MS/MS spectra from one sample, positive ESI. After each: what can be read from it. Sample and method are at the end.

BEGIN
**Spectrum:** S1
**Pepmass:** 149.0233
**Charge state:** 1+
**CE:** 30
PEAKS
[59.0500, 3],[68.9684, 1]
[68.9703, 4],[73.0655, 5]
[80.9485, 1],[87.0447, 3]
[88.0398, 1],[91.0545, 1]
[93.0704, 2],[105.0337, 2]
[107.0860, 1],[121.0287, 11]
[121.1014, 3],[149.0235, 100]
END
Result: Main product ions: 121.0287 C7H5O2+, 105.0337 C7H5O+. Tentative composition C8H5O3+. Retention 894 s.

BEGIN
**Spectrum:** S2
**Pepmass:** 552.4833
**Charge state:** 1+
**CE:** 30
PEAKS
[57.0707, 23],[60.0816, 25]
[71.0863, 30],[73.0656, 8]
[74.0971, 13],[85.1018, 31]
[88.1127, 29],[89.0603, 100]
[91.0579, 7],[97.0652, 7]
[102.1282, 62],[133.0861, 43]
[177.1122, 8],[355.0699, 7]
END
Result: Fragments: 85.1018 C6H13+, 73.0656 C4H9O+, 71.0863 C5H11+, 57.0707 C4H9+. Tentative composition C30H66NO7+. Confidence 0.74. Retention 825 s.

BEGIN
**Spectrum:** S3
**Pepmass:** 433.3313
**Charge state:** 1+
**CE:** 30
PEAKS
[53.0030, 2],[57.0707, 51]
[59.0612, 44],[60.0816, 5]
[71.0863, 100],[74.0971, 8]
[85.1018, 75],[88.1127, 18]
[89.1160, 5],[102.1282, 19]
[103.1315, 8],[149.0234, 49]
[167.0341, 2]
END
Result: C27H45O4+; most likely C27H44O4 as [M+H]+. No structure assigned. Likely class: Benzene and substituted derivatives. A better scan would help confirm this. Confidence 0.85. Retention 808 s.
Candidates for C27H44O4 [M+H]+, with the chance of each: CC(C)CCCCCCCOC(=O)c1ccccc1C(=O)OCCCCCCC(C)C: 0.12; 2-O-decyl 1-O-nonyl benzene-1,2-dicarboxylate, CCCCCCCCCCOC(=O)c1ccccc1C(=O)OCCCCCCCCC: 0.08; other: 0.80

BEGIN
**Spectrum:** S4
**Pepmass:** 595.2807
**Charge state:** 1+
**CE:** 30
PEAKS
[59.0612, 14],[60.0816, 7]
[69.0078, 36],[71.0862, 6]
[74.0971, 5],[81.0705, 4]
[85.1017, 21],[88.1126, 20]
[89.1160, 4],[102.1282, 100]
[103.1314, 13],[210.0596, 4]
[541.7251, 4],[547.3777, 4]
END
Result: Ranked ion formulas (unconfirmed): C24H43N4O13+, score 0.28; C36H39N2O6+, score 0.15. Low-mass fragments fit 102.1282 C6H16N+, 88.1126 C5H14N+, 85.1017 C6H13+, 71.0862 C5H11+, 69.0078 C2HN2O+. Retention 803 s.

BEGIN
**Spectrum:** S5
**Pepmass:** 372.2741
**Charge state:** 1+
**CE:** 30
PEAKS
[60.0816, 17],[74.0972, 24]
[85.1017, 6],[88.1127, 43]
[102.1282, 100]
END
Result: Peaks explained: 102.1282 C6H16N+, 88.1127 C5H14N+, 85.1017 C6H13+, 74.0972 C4H12N+, 60.0816 C3H10N+. Tentative composition C20H38NO5+. Confidence 0.73. Retention 869 s.

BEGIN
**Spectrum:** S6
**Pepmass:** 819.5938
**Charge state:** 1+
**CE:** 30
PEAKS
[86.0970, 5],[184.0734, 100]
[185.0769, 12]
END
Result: A weak lead: PC 36:2;O2, C44H84NO10P, [M+H]+. What was isolated is the M+1 isotope of that ion. Confidence 0.66. Retention 886 s.

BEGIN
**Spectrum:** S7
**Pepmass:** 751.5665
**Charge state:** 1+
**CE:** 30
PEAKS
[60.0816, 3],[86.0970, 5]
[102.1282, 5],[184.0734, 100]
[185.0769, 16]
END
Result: A weak lead: PS O-34:0, C40H80NO9P, [M+H]+. What was isolated is the M+1 isotope of that ion. Confidence 0.67. Retention 855 s.

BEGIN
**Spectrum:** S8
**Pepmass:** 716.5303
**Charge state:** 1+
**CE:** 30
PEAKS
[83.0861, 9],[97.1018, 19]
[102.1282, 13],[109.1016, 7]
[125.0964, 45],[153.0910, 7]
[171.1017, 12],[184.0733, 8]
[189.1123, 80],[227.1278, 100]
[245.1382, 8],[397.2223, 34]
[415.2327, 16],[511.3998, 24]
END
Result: Fragments: 511.3998 C30H55O6+, 227.1278 C12H19O4+, 189.1123 C9H17O4+, 125.0964 C8H13O+. Tentative composition C39H74NO10+. Retention 852 s.

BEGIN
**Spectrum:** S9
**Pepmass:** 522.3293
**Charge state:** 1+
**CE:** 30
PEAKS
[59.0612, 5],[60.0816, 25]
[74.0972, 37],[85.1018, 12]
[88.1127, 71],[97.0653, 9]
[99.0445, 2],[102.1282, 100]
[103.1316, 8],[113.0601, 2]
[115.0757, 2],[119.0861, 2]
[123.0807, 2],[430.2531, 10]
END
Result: Ranked ion formulas (unconfirmed): C25H48NO10+, score 0.17. Low-mass fragments fit 102.1282 C6H16N+, 97.0653 C6H9O+, 88.1127 C5H14N+, 85.1018 C6H13+, 74.0972 C4H12N+. Retention 863 s.

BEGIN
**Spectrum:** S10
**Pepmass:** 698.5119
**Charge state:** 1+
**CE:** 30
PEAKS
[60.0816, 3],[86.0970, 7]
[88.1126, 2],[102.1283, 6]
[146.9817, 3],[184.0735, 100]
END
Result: Main product ions: 184.0735 C5H15NO4P+, 102.1283 C6H16N+, 86.0970 C5H12N+. Tentative composition C39H73NO7P+. Confidence 0.88. Retention 886 s.

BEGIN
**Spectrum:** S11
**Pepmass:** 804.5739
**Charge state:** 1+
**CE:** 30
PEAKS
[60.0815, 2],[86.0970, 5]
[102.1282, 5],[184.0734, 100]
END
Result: Tentative composition C43H83NO10P+. Confidence 0.81. Retention 850 s.
Candidates for C43H83NO10P [M]+, with the chance of each: C=CC(=O)OCCCCCCCCCCCCCCCC(=O)OC(COC(=O)CCCCCCCCCCCCCCC)COP(=O)(O)OCC[N+](C)(C)C: 0.30; other: 0.70

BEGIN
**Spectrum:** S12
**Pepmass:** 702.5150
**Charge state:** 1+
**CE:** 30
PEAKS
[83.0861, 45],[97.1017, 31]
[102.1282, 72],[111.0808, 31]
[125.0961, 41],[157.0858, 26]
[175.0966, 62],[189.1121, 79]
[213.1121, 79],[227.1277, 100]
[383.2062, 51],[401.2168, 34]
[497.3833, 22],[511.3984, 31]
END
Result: Assigned ions: 227.1277 C12H19O4+, 213.1121 C11H17O4+. Tentative composition C38H72NO10+. Confidence 0.83. Retention 830 s.

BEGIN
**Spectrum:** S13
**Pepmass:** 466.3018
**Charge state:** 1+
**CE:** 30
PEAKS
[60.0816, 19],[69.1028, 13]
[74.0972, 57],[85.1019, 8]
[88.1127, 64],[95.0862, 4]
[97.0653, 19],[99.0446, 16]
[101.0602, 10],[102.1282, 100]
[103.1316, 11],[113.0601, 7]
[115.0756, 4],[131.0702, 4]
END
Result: Ranked ion formulas (unconfirmed): C22H44NO9+, score 0.73. Under C22H44NO9+: fragments: 99.0446 C5H7O2+, 97.0653 C6H9O+. Retention 856 s.

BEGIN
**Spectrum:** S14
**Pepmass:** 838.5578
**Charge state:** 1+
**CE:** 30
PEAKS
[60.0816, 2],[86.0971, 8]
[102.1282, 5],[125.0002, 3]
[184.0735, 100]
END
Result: Tentative composition C44H82NNaO10P+. Likely class: Glycerophospholipids. Another ion of the same compound would help confirm this. Confidence 0.79. Retention 825 s.

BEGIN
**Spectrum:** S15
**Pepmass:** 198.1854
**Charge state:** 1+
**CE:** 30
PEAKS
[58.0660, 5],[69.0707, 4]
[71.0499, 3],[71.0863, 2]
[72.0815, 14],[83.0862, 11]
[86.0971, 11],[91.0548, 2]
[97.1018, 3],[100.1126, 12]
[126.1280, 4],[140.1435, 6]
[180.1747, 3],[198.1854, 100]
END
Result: Fragments: 140.1435 C9H18N+, 100.1126 C6H14N+, 86.0971 C5H12N+, 83.0862 C6H11+, 72.0815 C4H10N+, 58.0660 C3H8N+. C12H24NO+; most likely C12H23NO as [M+H]+. No structure assigned. Confidence 0.87. Retention 882 s.

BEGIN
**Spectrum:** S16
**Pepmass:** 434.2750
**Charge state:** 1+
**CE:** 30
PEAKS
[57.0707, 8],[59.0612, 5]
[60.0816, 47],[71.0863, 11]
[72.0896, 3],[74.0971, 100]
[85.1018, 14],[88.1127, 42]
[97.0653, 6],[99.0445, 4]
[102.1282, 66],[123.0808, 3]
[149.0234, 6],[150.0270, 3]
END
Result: Low-mass fragments fit 102.1282 C6H16N+, 88.1127 C5H14N+, 85.1018 C6H13+, 74.0971 C4H12N+, 71.0863 C5H11+. Retention 799 s.

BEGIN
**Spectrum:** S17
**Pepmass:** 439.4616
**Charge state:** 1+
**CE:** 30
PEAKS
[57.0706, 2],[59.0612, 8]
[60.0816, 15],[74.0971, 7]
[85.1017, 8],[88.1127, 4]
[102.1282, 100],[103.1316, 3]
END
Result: Ranked ion formulas (unconfirmed): C28H59N2O+, score 0.22. Low-mass fragments fit 102.1282 C6H16N+, 85.1017 C6H13+, 74.0971 C4H12N+. Retention 849 s.

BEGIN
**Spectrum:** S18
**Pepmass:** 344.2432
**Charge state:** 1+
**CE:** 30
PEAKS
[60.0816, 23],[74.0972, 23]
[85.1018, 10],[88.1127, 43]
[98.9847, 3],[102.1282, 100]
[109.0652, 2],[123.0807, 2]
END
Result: Assigned ions: 102.1282 C6H16N+, 88.1127 C5H14N+, 74.0972 C4H12N+. Tentative composition C18H34NO5+. Confidence 0.81. Retention 834 s.

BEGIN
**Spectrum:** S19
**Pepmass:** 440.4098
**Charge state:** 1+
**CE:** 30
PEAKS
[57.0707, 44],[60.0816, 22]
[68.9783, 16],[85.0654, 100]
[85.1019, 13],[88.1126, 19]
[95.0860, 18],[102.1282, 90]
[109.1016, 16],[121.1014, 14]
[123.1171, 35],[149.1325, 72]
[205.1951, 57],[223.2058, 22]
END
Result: Fragment formulas: 205.1951 C15H25+, 149.1325 C11H17+, 123.1171 C9H15+, 102.1282 C6H16N+, 85.0654 C5H9O+, 57.0707 C4H9+. Tentative composition C27H54NO3+. Confidence 0.56. Retention 900 s.

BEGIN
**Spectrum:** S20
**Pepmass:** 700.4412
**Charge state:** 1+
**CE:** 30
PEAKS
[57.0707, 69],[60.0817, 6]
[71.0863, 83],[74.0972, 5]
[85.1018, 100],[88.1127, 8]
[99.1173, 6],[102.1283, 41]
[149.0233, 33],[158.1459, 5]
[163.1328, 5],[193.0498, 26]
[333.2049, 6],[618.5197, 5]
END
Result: Low-mass fragments fit 102.1283 C6H16N+, 99.1173 C7H15+, 88.1127 C5H14N+, 85.1018 C6H13+, 71.0863 C5H11+. Retention 795 s.

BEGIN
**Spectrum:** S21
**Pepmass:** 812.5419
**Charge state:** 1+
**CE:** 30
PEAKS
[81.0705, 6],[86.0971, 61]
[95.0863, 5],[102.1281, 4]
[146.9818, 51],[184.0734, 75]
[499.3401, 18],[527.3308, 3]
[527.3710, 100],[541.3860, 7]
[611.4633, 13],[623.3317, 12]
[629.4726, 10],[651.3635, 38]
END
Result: Likely the lipid PC 34:2;O2 (C42H80NO10P, [M+Na]+). Another ion of the same compound would help confirm this. Confidence 0.72. Retention 812 s.

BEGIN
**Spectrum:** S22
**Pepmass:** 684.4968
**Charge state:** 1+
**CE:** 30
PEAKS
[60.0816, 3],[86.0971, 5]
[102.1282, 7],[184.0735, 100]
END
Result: Fragments: 184.0735 C5H15NO4P+, 102.1282 C6H16N+, 86.0971 C5H12N+. A weak lead: LPC 30:4, C38H70NO7P, [M+H]+. Confidence 0.61. Retention 880 s.

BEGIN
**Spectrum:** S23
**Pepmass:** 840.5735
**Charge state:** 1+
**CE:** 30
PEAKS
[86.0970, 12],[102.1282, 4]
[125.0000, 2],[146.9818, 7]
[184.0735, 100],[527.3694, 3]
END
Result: Tentative composition C44H84NNaO10P+. Another ion of the same compound would help confirm this. Confidence 0.71. Retention 898 s.

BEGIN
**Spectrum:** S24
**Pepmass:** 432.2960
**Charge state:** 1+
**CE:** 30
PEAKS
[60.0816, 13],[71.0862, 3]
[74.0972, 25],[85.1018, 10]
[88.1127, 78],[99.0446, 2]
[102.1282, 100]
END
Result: Tentative composition C22H42NO7+. Confidence 0.50. Retention 834 s.

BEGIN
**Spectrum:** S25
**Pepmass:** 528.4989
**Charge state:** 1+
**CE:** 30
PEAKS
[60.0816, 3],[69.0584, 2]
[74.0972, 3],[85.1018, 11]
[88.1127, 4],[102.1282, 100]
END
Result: Tentative composition C32H66NO4+. Likely class: Fatty Acyls. Confidence 0.66. Retention 894 s.

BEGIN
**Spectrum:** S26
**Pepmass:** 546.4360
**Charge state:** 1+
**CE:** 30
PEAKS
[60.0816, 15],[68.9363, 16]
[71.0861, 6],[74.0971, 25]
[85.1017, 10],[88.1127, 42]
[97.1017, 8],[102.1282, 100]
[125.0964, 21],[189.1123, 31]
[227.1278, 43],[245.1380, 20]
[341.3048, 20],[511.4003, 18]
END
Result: Ranked ion formulas (unconfirmed): C30H60NO7+, score 0.80. Under C30H60NO7+: peaks explained: 511.4003 C30H55O6+, 341.3048 C21H41O3+, 245.1380 C12H21O5+, 227.1278 C12H19O4+, 189.1123 C9H17O4+, 125.0964 C8H13O+. Neutral losses: H2O + NH3 to 511.4003. Retention 787 s.

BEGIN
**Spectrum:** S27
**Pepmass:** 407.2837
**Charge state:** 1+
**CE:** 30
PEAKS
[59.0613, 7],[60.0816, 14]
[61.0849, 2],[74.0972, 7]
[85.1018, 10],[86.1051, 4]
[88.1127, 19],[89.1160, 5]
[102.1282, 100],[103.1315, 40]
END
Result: Low-mass fragments fit 102.1282 C6H16N+, 88.1127 C5H14N+, 85.1018 C6H13+, 74.0972 C4H12N+. Retention 800 s.

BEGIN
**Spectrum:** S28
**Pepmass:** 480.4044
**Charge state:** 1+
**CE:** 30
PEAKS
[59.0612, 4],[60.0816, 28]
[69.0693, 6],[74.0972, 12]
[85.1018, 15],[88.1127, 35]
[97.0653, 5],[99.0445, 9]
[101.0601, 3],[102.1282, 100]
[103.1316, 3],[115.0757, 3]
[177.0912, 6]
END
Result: Ranked ion formulas (unconfirmed): C29H54NO4+, score 0.89. Under C29H54NO4+: main product ions: 102.1282 C6H16N+, 88.1127 C5H14N+, 60.0816 C3H10N+. The spectrum may be mixed. Retention 866 s.

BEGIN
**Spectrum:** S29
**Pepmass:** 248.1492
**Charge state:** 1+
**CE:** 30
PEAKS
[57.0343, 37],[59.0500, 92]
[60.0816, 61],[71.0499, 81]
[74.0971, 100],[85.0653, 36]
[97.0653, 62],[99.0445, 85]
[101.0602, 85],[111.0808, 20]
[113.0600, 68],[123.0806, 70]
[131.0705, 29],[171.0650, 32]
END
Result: Main product ions: 99.0445 C5H7O2+, 59.0500 C3H7O+. Tentative composition C11H22NO5+. Confidence 0.87. Retention 798 s.

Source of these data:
Organism: Homo sapiens
Mass spectrometer: Thermo Q Exactive Orbitrap
Study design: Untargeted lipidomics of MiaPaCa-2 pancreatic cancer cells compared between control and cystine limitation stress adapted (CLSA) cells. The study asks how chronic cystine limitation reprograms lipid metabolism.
Sample metadata: extract: methanol/MTBE/water lipid extraction (upper MTBE phase); material: pancreatic cancer cells; strain: MiaPaCa-2; chromatography: Reversed phase; Cadenza CD-C18 HPLC column (3.0 μm) 2.0 mm i.d. x 150 mm length (Imtakt, CD025)
Data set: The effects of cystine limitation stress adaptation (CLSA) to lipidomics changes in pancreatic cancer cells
